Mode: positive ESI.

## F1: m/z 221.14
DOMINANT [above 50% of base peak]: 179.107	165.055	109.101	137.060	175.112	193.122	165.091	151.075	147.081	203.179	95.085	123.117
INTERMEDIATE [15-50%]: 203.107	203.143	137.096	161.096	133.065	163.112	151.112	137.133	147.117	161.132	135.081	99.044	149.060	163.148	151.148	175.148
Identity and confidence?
Small ions: 163.148 C12H19+, 163.112 C11H15O+, 161.132 C12H17+, 151.148 C11H19+, 151.112 C10H15O+, 147.117 C11H15+. Retention time: 21.0 min.

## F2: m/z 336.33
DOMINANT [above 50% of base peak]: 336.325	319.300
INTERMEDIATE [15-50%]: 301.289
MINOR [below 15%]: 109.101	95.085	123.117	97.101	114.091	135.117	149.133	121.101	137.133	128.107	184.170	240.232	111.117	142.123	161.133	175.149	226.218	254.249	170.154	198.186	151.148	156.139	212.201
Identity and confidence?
Small ions: 135.117 C10H15+, 123.117 C9H15+, 121.101 C9H13+, 114.091 C6H12NO+, 111.117 C8H15+, 109.101 C8H13+, 97.101 C7H13+, 95.085 C7H11+. Retention time: 20.0 min.

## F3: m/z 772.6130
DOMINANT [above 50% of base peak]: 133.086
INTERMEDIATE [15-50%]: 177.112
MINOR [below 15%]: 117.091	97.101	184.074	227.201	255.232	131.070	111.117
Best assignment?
Small ions: 133.086 C6H13O3+, 97.101 C7H13+. Often a marker: 133.086 (polyethylene glycol unit); isomers are possible. Retention time: 30.8 min.

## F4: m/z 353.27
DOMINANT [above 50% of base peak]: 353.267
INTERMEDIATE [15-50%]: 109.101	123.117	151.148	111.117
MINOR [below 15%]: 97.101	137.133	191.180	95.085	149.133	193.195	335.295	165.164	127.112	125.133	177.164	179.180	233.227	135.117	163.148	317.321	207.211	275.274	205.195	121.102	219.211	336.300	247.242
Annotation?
Small ions: 165.164 C12H21+, 163.148 C12H19+, 151.148 C11H19+, 149.133 C11H17+, 137.133 C10H17+, 135.117 C10H15+, 125.133 C9H17+, 123.117 C9H15+, 121.102 C9H13+, 111.117 C8H15+, 109.101 C8H13+, 97.101 C7H13+, 95.085 C7H11+. Retention time: 22.3 min.

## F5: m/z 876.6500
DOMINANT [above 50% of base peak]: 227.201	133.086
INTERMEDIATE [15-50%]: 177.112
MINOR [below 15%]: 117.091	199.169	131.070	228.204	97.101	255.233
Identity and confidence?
Small ions: 133.086 C6H13O3+, 117.091 C6H13O2+. Often a marker: 133.086 (polyethylene glycol unit); isomers are possible. Retention time: 24.1 min.

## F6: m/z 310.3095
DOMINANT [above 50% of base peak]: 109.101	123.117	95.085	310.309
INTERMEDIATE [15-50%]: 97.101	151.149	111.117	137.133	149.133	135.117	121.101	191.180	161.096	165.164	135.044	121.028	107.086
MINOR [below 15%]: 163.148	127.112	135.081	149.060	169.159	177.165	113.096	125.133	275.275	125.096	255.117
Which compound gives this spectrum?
Small ions: 169.159 C11H21O+, 165.164 C12H21+, 151.149 C11H19+, 137.133 C10H17+, 127.112 C8H15O+, 125.133 C9H17+, 123.117 C9H15+, 111.117 C8H15+, 109.101 C8H13+, 107.086 C8H11+, 97.101 C7H13+, 95.085 C7H11+. Retention time: 21.3 min.

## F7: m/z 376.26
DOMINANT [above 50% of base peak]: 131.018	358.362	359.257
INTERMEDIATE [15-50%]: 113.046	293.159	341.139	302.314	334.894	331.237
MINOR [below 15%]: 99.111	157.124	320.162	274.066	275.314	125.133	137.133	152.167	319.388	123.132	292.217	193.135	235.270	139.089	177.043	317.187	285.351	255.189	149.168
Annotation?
Small ions: 137.133 C10H17+, 125.133 C9H17+. Retention time: 21.8 min.

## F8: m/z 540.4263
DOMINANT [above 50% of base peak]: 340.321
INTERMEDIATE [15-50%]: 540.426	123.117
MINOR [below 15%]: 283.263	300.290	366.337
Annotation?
Small ions: 123.117 C9H15+. Retention time: 30.7 min.

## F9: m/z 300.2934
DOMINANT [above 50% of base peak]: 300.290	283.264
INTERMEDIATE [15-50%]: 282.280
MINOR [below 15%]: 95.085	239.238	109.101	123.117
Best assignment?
Small ions: 95.085 C7H11+. Retention time: 22.7 min.

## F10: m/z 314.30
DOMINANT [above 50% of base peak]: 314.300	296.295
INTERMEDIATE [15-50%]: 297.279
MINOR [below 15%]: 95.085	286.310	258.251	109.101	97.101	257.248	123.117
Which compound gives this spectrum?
Small ions: 109.101 C8H13+, 97.101 C7H13+, 95.085 C7H11+. Retention time: 25.0 min.

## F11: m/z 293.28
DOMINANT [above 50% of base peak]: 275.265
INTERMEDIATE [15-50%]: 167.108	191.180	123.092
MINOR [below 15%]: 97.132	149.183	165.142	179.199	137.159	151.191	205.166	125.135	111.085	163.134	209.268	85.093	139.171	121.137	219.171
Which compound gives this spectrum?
Small ions: 163.134 C8H19O3+. Retention time: 26.9 min.

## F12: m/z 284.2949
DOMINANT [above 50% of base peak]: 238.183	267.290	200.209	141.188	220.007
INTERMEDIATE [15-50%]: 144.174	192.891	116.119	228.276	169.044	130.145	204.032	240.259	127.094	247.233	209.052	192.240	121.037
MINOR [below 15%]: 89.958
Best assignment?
Small ions: 144.174 C9H22N+. Retention time: 28.1 min.

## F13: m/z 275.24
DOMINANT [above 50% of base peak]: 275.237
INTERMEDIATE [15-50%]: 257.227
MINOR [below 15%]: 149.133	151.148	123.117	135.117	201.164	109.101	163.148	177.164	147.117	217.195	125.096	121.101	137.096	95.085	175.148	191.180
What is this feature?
Unknown. Retention time: 29.6 min.

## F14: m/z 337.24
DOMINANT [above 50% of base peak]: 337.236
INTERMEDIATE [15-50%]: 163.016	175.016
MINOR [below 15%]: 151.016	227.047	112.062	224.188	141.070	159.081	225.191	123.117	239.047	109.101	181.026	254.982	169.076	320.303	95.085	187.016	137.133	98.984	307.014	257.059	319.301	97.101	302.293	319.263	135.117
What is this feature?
Small ions: 137.133 C10H17+, 135.117 C10H15+, 123.117 C9H15+, 109.101 C8H13+, 97.101 C7H13+, 95.085 C7H11+. Retention time: 23.0 min.

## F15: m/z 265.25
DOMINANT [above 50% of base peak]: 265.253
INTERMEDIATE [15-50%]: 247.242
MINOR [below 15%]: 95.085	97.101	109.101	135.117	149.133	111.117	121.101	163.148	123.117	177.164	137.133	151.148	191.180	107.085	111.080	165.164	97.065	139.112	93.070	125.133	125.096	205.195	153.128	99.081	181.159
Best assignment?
No annotation. Retention time: 26.9 min.

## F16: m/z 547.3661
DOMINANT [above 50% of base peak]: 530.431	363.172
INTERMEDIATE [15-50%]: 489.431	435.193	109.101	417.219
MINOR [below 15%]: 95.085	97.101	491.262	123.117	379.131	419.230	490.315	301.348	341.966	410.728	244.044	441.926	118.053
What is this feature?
Small ions: 123.117 C9H15+, 109.101 C8H13+, 97.101 C7H13+, 95.085 C7H11+. Retention time: 31.9 min.

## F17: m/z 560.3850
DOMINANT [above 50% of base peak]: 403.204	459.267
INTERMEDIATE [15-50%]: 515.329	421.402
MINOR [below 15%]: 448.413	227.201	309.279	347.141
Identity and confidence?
No confident match or formula. Retention time: 29.2 min.

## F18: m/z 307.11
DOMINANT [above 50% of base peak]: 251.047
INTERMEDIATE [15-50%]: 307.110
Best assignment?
No confident match or formula. Retention time: 19.5 min.

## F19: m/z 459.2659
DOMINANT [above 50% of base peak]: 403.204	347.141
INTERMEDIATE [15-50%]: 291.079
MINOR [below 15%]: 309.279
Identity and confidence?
Not annotated. Retention time: 26.4 min.

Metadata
Source: Homo sapiens
MS platform: LTQ Orbitrap Velos
Preparation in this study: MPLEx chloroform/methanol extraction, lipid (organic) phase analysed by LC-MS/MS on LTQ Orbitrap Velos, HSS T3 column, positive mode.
Time: 36 h
Material: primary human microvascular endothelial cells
Extract: MPLEx chloroform phase (lipids)
Treatment: mock infection
Method: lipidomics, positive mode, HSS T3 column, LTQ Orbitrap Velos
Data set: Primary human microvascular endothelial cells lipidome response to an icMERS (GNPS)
Tags: omics, lipidomics, MERS-CoV
MassIVE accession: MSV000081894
